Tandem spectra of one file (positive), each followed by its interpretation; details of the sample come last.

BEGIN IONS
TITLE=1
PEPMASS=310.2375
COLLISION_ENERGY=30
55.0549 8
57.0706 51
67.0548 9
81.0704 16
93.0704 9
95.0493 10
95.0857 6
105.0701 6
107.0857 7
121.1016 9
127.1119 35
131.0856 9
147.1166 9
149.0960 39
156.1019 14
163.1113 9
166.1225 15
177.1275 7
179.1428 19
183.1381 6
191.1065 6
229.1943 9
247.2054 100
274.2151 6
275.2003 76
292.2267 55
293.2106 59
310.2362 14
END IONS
Ion formula C18H32NO3+; adduct and structure open.

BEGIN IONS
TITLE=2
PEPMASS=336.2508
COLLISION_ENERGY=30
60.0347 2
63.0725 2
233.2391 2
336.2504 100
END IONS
Ion formula C18H35NNaO3+; adduct and structure open. This ion alone may not settle the call.

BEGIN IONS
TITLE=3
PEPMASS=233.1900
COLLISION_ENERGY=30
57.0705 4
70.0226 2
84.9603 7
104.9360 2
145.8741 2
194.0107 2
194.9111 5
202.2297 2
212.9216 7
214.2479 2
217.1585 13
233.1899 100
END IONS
Tentative composition C16H25O+. This spectrum alone may not be enough to confirm it.

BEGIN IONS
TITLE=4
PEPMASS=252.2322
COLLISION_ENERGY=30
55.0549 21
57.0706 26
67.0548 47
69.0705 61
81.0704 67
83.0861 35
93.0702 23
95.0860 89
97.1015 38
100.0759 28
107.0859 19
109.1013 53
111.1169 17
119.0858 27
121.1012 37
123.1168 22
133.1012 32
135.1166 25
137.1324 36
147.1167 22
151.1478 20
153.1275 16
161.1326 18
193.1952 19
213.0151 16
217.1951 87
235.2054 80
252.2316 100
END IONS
A weak lead: FA 16:2 amide, C16H29NO, [M+H]+. Confidence 0.52.
Peak assignments: 252.2316 C16H30NO+ (precursor); 235.2054 C16H27O+; 217.1951 C16H25+; 193.1952 C14H25+; 153.1275 C10H17O+; 151.1478 C11H19+; 137.1324 C10H17+; 135.1166 C10H15+; 133.1012 C10H13+; 123.1168 C9H15+; 121.1012 C9H13+; 119.0858 C9H11+; 111.1169 C8H15+; 109.1013 C8H13+; 107.0859 C8H11+; 100.0759 C5H10NO+; 97.1015 C7H13+; 95.0860 C7H11+; 93.0702 C7H9+; 83.0861 C6H11+; 81.0704 C6H9+; 69.0705 C5H9+; 67.0548 C5H7+; 57.0706 C4H9+; 55.0549 C4H7+

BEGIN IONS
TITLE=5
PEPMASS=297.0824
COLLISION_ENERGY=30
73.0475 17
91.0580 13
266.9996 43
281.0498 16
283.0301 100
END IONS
Reads as iron adduct ion (FeC10H25O4S+). Confidence 0.68.

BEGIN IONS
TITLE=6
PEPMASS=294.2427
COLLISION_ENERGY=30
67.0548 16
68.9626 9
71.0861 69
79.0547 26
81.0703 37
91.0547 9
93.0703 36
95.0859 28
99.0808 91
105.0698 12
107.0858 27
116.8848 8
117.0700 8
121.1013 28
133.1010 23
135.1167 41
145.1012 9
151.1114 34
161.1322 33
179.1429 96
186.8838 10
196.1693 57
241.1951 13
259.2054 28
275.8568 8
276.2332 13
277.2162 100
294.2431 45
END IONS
A weak lead: FA 18:3;O amide, C18H31NO2, [M+H]+. Confidence 0.51.
Peak assignments: 294.2431 C18H32NO2+ (precursor); 277.2162 C18H29O2+; 276.2332 C18H30NO+; 241.1951 C18H25+; 196.1693 C12H22NO+; 179.1429 C12H19O+; 161.1322 C12H17+; 151.1114 C10H15O+; 145.1012 C11H13+; 135.1167 C10H15+; 133.1010 C10H13+; 121.1013 C9H13+; 117.0700 C9H9+; 107.0858 C8H11+; 105.0698 C8H9+; 99.0808 C6H11O+; 95.0859 C7H11+; 93.0703 C7H9+; 91.0547 C7H7+; 81.0703 C6H9+; 79.0547 C6H7+; 71.0861 C5H11+; 67.0548 C5H7+

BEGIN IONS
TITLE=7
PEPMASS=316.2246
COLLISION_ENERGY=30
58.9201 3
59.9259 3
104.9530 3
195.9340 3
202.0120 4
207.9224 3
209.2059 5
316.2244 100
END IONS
Ion formula C18H31NNaO2+; adduct and structure open. This ion alone may not settle the call.

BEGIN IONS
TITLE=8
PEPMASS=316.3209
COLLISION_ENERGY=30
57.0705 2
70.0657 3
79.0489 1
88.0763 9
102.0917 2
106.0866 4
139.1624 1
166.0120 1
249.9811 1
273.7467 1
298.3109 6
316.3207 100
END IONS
[M+H]+ of C19H41NO2; a weak lead is 2-[2-hydroxyethyl(pentadecyl)amino]ethanol, CCCCCCCCCCCCCCCN(CCO)CCO or something close to it. Confidence 0.50.
Possible structures (probability): 2-[2-hydroxyethyl(pentadecyl)amino]ethanol, CCCCCCCCCCCCCCCN(CCO)CCO as [M+H]+, p=0.50; FA 19:0, CCCCCCCCCCCCCCCCCCC(=O)O as [M+NH4]+, p=0.04; something else, p=0.46
Peak assignments: 316.3207 C19H42NO2+ (precursor); 298.3109 C19H40NO+; 106.0866 C4H12NO2+; 102.0917 C5H12NO+; 88.0763 C4H10NO+; 70.0657 C4H8N+; 57.0705 C4H9+

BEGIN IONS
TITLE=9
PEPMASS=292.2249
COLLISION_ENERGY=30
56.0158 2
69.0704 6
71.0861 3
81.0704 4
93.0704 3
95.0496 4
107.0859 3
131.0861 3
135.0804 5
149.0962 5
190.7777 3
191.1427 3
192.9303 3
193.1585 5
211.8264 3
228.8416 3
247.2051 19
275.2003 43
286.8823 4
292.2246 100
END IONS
Ion formula C16H31NNaO2+; adduct and structure open. This ion alone may not settle the call.

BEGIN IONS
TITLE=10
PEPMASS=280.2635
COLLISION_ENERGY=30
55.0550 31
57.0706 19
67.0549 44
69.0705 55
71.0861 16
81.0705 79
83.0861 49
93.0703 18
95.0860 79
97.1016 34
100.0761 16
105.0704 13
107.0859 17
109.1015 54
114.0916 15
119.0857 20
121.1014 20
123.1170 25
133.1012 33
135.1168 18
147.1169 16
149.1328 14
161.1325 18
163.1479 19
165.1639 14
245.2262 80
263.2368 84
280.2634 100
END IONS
A weak lead: FA 18:2 amide, C18H33NO, [M+H]+. Confidence 0.66.
Peak assignments: 280.2634 C18H34NO+ (precursor); 263.2368 C18H31O+; 245.2262 C18H29+; 165.1639 C12H21+; 163.1479 C12H19+; 149.1328 C11H17+; 147.1169 C11H15+; 135.1168 C10H15+; 133.1012 C10H13+; 123.1170 C9H15+; 121.1014 C9H13+; 119.0857 C9H11+; 114.0916 C6H12NO+; 109.1015 C8H13+; 107.0859 C8H11+; 105.0704 C8H9+; 100.0761 C5H10NO+; 97.1016 C7H13+; 95.0860 C7H11+; 93.0703 C7H9+; 83.0861 C6H11+; 81.0705 C6H9+; 71.0861 C5H11+; 69.0705 C5H9+; 67.0549 C5H7+; 57.0706 C4H9+; 55.0550 C4H7+

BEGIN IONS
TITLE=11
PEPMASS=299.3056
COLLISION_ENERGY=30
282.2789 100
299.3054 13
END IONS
Ion formula C18H39N2O+; adduct and structure open.

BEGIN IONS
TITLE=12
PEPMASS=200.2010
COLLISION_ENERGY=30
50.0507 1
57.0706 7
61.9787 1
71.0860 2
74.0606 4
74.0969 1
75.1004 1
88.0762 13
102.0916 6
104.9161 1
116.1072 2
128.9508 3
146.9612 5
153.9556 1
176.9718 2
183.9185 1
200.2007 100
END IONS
[M+H]+ of C12H25NO; a weak lead is Dodecanamide, CCCCCCCCCCCC(N)=O or something close to it. Confidence 0.60.
Possible structures for C12H25NO [M+H]+ (probability): Dodecanamide, CCCCCCCCCCCC(N)=O, p=0.60; something else, p=0.40
Peak assignments: 200.2007 C12H26NO+ (precursor); 116.1072 C6H14NO+; 102.0916 C5H12NO+; 88.0762 C4H10NO+; 74.0969 C4H12N+; 74.0606 C3H8NO+; 71.0860 C5H11+; 57.0706 C4H9+

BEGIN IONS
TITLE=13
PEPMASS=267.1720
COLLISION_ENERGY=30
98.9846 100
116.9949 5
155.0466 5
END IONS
[M+H]+ of C12H27O4P; a weak lead is Tributyl phosphate, CCCCOP(=O)(OCCCC)OCCCC or something close to it. Class: Organic phosphoric acids and derivatives. Confidence 0.60.
Possible structures for C12H27O4P [M+H]+ (probability): Tributyl phosphate, CCCCOP(=O)(OCCCC)OCCCC, p=0.46; Triisobutyl phosphate, CC(C)COP(=O)(OCC(C)C)OCC(C)C, p=0.13; something else, p=0.41
Peak assignments: 155.0466 C4H12O4P+; 98.9846 H4O4P+

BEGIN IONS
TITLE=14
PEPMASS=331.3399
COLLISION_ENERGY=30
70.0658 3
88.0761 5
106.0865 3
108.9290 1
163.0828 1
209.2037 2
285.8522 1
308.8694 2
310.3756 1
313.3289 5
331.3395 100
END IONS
Ion formula C20H44NO2+; adduct and structure open. The selected precursor is its M+1 isotope peak.

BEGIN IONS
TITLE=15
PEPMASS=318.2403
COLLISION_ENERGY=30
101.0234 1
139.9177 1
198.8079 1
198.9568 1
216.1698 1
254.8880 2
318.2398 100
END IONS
Ion formula C18H33NNaO2+; adduct and structure open. This ion alone may not settle the call.

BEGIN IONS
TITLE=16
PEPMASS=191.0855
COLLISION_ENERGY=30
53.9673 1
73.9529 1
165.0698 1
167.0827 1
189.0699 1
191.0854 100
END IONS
Ion formula C15H11+; adduct and structure open.

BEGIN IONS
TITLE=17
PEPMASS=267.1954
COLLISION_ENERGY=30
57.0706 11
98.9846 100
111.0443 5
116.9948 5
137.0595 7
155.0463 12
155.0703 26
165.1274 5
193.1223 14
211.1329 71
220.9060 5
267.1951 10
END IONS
Tentative composition C16H27O3+. This spectrum alone may not be enough to confirm it. Confidence 0.75.
Peak assignments: 267.1951 C16H27O3+ (precursor); 211.1329 C12H19O3+; 193.1223 C12H17O2+; 165.1274 C11H17O+; 155.0703 C8H11O3+; 137.0595 C8H9O2+; 111.0443 C6H7O2+; 57.0706 C4H9+

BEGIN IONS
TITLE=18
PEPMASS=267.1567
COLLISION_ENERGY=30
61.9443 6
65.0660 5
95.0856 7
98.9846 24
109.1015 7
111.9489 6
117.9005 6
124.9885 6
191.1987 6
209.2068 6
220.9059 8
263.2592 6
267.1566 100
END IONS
Tentative composition C13H24NaO4+. This ion alone may not settle the call.

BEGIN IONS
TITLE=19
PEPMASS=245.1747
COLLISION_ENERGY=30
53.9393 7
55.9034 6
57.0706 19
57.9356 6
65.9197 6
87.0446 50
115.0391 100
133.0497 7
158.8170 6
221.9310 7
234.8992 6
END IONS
Ion C13H25O4+, likely [M+H]+ of C13H24O4; structure open. Class: Fatty Acyls. Confidence 0.79.
Peak assignments: 133.0497 C5H9O4+; 115.0391 C5H7O3+; 87.0446 C4H7O2+; 57.0706 C4H9+
